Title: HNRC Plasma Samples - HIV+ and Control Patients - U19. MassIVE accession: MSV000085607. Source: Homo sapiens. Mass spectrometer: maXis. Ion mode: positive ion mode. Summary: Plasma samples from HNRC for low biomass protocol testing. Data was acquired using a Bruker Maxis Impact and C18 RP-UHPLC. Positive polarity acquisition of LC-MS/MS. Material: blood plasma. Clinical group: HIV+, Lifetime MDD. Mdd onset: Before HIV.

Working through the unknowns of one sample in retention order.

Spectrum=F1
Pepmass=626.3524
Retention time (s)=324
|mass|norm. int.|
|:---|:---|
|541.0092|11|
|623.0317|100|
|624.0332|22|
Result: Composition C32H52NO11+; not identified further. Much of the strong signal is not assigned to this ion.

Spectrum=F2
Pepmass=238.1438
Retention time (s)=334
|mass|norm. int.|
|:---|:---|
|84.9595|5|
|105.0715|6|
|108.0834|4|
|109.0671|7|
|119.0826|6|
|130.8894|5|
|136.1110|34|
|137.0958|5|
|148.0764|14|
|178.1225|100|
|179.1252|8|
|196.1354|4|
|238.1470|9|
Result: Ion C13H20NO3+, likely [M+H]+ of C13H19NO3; structure open. A better scan would help confirm this. (p = 0.82).
Peak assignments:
  m/z 178.1225 C11H16NO+ (loss of C2H4O2)
  m/z 148.0764 C9H10NO+ (loss of C4H10O2)
  m/z 137.0958 C9H13O+

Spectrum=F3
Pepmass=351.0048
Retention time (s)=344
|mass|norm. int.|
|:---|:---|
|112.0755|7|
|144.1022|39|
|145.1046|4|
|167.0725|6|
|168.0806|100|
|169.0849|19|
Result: By mass alone: 144.1022 C7H14NO2+, 112.0755 C6H10NO+. Formula: undetermined. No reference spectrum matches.
